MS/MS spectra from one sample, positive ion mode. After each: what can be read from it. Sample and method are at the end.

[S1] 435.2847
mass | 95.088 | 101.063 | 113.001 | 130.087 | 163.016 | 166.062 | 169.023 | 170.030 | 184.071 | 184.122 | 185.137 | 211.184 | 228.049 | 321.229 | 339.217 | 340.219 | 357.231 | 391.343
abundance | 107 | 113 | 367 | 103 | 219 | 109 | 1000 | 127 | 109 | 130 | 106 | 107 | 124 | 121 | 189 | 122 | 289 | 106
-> Tentative composition C22H44O6P+. This scan alone may not settle the call. Some main peaks are unassigned, so the spectrum may be mixed. Elutes at 465 s.

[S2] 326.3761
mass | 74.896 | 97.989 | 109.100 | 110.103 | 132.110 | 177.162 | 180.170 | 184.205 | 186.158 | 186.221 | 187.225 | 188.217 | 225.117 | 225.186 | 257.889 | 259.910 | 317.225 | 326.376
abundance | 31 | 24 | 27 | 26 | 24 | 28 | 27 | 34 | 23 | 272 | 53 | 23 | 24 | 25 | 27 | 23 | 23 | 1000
label | - | - | - | - | - | - | - | C12H26N+ (loss of C10H22) | - | C12H28N+ (loss of C10H20) | - | - | - | - | - | - | - | C22H48N+ precursor
-> [M]+ of C22H48N; a weak lead is Didecyl-dimethylammonium, CCCCCCCCCC[N+](C)(C)CCCCCCCCCC or something close to it. Elutes at 467 s.
Candidates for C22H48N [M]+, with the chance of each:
58% Didecyl-dimethylammonium, CCCCCCCCCC[N+](C)(C)CCCCCCCCCC
42% none of these

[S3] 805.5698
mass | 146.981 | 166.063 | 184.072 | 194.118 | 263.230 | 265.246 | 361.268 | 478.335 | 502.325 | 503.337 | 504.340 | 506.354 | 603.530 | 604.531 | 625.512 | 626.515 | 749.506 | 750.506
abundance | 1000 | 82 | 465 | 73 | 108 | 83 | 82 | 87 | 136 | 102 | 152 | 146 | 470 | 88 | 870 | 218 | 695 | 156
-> Tentative composition C43H83NO10P+. What was isolated is the M+1 isotope of that ion. Elutes at 470 s.

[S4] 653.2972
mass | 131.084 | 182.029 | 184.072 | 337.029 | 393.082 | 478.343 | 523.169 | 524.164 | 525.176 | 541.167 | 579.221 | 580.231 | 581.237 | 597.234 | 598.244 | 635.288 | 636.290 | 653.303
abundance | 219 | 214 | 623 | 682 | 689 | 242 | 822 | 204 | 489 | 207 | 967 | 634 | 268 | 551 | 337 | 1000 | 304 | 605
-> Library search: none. Formula: undetermined. Precursor loses H2O to 635.288, C4H8 to 597.234. Elutes at 472 s.

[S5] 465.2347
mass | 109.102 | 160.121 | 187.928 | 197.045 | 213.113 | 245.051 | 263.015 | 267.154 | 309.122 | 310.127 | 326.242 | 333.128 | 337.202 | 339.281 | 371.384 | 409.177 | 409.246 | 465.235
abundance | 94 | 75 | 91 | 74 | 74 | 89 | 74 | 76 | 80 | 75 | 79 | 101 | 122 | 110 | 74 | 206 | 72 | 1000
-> Tentative composition C25H34N2NaO5+. This ion alone may not settle the call. Elutes at 476 s.

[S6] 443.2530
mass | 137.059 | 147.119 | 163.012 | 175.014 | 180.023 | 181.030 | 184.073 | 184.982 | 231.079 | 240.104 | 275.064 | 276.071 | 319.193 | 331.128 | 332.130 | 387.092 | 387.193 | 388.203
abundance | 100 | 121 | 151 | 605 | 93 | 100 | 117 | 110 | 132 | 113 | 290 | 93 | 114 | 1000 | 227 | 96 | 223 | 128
label | C8H9O2+ | - | - | - | - | - | - | - | C17H11O+ | - | C13H11N2O5+ (loss of C12H24) | - | - | C17H19N2O5+ (loss of C8H16) | - | - | C21H27N2O5+ (loss of C4H8) | -
-> Tentative composition C25H35N2O5+. Elutes at 477 s.

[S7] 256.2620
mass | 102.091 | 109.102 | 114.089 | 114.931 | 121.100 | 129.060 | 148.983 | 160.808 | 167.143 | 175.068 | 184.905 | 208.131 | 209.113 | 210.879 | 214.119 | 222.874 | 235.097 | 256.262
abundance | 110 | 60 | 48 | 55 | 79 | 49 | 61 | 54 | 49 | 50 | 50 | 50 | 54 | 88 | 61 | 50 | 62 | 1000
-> Tentative composition C16H34NO+. This scan alone may not settle the call. Elutes at 479 s.

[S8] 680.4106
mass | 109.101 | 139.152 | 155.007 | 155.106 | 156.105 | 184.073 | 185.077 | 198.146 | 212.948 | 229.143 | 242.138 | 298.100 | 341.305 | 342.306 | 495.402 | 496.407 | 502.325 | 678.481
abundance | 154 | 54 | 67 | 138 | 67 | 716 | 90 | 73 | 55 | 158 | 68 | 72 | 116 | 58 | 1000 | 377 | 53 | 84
label | C8H13+ | - | - | C9H15O2+ | - | - | - | - | - | C12H21O4+ | C12H20NO4+ | - | C21H41O3+ | - | C30H55O5+ (loss of C3H8NO6P) | - | - | -
-> Tentatively the lipid PS 27:1;O (C33H62NO11P, [M+H]+). Elutes at 487 s.

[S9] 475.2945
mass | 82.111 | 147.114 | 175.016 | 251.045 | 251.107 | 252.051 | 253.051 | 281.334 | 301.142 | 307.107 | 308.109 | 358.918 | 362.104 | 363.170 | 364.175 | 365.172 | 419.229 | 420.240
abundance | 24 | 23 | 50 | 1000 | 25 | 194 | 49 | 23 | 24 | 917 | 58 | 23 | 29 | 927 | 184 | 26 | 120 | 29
label | - | - | C6H8O4P+ | C12H12O4P+ | - | - | - | - | - | C16H20O4P+ (loss of C12H24) | - | - | - | C20H28O4P+ (loss of C8H16) | - | - | - | -
-> C28H44O4P+; most likely C28H43O4P as [M+H]+. No structure assigned. Elutes at 487 s.
Candidates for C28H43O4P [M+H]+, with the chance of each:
30% bis(2,4-ditert-butylphenyl) hydrogen phosphate, CC(C)(C)c1ccc(OP(=O)(O)Oc2ccc(C(C)(C)C)cc2C(C)(C)C)c(C(C)(C)C)c1
7% bis(2,6-ditert-butylphenyl) hydrogen phosphate, CC(C)(C)c1cccc(C(C)(C)C)c1OP(=O)(O)Oc1c(C(C)(C)C)cccc1C(C)(C)C
4% CC(C)(C)CC(C)(C)c1ccc(OP(=O)(O)Oc2ccc(C(C)(C)CC(C)(C)C)cc2)cc1
3% bis(3,5-ditert-butylphenyl) hydrogen phosphate, CC(C)(C)c1cc(OP(=O)(O)Oc2cc(C(C)(C)C)cc(C(C)(C)C)c2)cc(C(C)(C)C)c1
56% none of these

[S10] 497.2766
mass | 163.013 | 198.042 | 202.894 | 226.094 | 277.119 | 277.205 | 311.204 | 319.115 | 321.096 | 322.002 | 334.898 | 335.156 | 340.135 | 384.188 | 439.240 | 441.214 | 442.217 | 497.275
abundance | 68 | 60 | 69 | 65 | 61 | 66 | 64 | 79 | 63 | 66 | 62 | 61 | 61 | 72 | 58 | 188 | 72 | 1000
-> Composition C28H43NaO4P+; not identified further. This ion alone may not settle the call. Elutes at 489 s.

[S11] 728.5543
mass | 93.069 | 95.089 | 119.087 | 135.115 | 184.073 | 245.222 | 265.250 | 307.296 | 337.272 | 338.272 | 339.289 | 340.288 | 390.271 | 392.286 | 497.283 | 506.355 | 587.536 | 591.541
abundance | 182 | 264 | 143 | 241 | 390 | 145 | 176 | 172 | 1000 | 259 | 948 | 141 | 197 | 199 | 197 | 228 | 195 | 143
label | C7H9+ | - | - | - | - | - | C18H33O+ | - | C21H37O3+ | - | C21H39O3+ | - | - | - | - | C26H53NO6P+ | C39H71O3+ (loss of C2H8NO4P) | C35H76O4P+ (loss of C6H3NO3)
-> Tentative composition C41H79NO7P+. Likely class: Glycerophospholipids. Elutes at 491 s.

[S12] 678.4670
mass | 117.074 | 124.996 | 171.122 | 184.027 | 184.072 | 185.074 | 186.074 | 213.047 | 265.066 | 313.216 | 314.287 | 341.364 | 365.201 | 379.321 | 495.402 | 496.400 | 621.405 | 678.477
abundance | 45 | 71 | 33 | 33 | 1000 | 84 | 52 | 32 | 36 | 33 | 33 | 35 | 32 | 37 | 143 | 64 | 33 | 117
label | - | - | - | - | - | - | - | - | - | - | - | - | - | - | C30H55O5+ (loss of C5H14NO4P) | C29H54NO5+ (loss of C6H15O4P) | - | C35H69NO9P+ precursor
-> Tentatively the lipid PC 27:1;O (C35H68NO9P, [M+H]+). Elutes at 492 s.

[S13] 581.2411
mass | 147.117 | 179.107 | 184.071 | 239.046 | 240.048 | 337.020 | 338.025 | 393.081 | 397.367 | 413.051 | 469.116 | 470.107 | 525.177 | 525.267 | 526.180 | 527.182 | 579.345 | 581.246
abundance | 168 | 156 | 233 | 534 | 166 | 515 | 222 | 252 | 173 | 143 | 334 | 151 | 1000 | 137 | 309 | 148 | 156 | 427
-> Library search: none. Formula: undetermined. Precursor loses C4H8 to 525.177. Small ions: 147.117 C11H15+. Elutes at 507 s.

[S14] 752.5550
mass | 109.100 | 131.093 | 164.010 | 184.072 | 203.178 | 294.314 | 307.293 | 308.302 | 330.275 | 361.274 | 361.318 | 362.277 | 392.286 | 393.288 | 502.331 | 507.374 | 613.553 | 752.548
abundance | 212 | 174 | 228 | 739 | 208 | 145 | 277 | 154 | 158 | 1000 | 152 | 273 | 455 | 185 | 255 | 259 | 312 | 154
label | C8H13+ | - | C4H7NO4P+ | - | C15H23+ | C20H40N+ | - | - | - | C23H37O3+ | - | - | - | - | C26H49NO6P+ | - | C41H73O3+ (loss of C2H6NO4P) | C43H79NO7P+ precursor
-> Tentative composition C43H79NO7P+. Elutes at 508 s.

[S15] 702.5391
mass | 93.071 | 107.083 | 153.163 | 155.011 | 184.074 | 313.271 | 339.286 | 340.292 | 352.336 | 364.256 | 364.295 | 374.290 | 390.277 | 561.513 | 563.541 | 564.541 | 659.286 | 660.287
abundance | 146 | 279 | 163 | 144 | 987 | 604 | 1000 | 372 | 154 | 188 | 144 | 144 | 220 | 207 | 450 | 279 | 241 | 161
label | C7H9+ | - | C11H21+ | C3H8O5P+ | - | C19H37O3+ | C21H39O3+ | - | - | - | C19H43NO3P+ | - | C20H41NO4P+ | - | C37H71O3+ (loss of C2H6NO4P) | - | - | -
-> Tentative composition C39H77NO7P+. Likely class: Glycerophospholipids. Elutes at 512 s.

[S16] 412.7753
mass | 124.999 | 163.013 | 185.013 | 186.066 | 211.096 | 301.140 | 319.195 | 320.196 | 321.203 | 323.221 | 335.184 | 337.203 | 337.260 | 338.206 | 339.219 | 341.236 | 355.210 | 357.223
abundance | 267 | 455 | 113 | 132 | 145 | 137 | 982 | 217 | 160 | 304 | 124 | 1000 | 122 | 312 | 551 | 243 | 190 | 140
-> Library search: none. Formula: undetermined. Elutes at 515 s.

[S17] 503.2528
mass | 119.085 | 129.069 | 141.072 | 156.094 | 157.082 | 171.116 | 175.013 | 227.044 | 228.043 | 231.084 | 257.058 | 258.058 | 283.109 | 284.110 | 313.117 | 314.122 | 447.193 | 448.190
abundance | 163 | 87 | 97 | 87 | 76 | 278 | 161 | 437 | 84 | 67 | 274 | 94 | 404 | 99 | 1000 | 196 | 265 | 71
label | C9H11+ | C10H9+ | - | - | - | C13H15+ | - | C10H12O4P+ | - | - | - | - | C14H20O4P+ | - | C15H22O5P+ (loss of C13H18O) | - | C24H32O6P+ (loss of C4H8) | -
-> Tentative composition C28H40O6P+. Elutes at 522 s.

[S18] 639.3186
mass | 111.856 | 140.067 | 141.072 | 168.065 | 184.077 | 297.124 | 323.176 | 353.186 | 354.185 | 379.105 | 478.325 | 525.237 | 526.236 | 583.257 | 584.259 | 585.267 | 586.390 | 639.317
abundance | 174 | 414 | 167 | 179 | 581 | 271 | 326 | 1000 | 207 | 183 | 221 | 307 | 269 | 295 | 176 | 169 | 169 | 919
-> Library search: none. Formula: undetermined. Precursor loses C4H8 to 583.257. Elutes at 524 s.

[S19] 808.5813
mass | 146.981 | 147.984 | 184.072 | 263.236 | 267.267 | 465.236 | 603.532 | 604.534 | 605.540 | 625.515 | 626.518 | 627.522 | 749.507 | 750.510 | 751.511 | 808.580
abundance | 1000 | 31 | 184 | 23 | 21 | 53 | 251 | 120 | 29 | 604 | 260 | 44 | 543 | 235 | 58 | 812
label | C2H5NaO4P+ | - | - | - | - | C23H39NaO6P+ | - | - | - | - | - | - | C41H75NaO8P+ (loss of C3H9N) | - | - | C44H84NNaO8P+ precursor
-> C44H84NNaO8P+; most likely C44H84NO8P as [M+Na]+. No structure assigned. Elutes at 543 s.

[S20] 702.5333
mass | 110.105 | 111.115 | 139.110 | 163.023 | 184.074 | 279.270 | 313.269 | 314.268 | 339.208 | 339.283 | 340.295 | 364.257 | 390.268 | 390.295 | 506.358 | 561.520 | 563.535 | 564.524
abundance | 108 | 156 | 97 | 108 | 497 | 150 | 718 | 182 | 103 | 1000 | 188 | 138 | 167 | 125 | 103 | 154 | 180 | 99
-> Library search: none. Formula: undetermined. Elutes at 551 s.

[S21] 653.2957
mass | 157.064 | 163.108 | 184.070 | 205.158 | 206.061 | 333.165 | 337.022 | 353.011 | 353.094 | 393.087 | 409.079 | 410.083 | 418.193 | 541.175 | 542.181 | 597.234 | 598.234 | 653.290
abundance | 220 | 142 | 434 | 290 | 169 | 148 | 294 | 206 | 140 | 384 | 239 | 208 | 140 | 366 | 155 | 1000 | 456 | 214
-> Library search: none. Formula: undetermined. Precursor loses C4H8 to 597.234. Elutes at 566 s.

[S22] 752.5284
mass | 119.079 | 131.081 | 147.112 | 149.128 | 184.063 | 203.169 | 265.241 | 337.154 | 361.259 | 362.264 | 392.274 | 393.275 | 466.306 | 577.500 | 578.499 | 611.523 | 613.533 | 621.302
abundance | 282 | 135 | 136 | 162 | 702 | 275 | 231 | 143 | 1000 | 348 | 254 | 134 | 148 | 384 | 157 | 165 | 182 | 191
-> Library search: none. Formula: undetermined. Small ions: 131.081 C5H11N2O2+. Elutes at 572 s.

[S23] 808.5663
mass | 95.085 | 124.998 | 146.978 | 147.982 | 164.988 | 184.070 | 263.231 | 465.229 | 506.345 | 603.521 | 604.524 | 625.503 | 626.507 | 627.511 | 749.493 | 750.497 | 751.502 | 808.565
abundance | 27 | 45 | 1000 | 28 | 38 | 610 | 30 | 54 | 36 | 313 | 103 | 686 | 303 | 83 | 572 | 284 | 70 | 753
label | - | - | - | - | - | - | - | - | - | - | - | C37H69O7+ (loss of C5H14NO4P) | - | - | C39H74O11P+ (loss of C3H9N) | - | - | C42H83NO11P+ precursor
-> Tentative composition C42H83NO11P+. This scan alone may not settle the call. Elutes at 575 s.
Candidates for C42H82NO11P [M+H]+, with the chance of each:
21% CCCCCCCCCCCCCCCC(=O)OCC(COP(=O)([O-])OCC[N+](C)(C)C)OC(=O)CCCCCCCC1OOC(CCCCCCCC)O1
79% none of these

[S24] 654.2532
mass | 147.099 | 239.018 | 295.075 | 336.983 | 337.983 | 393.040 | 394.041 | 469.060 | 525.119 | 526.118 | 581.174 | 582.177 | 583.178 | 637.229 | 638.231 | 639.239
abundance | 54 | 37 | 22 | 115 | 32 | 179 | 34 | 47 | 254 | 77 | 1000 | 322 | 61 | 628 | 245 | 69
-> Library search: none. Candidate ion formulas, none certain: C32H40ClF3N3O6+ 0.22. Precursor loses NH3 to 637.229. Elutes at 579 s.

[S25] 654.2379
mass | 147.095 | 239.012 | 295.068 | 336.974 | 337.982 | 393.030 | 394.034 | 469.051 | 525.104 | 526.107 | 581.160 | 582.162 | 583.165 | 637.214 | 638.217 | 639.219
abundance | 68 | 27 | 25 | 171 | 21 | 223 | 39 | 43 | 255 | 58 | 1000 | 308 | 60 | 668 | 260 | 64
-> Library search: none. Formula: undetermined. Precursor loses NH3 to 637.214. Elutes at 581 s.

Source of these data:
Organism: Homo sapiens
Acquired on: maXis
Run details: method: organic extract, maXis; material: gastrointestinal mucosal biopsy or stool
Data set: Human dataset
Accession: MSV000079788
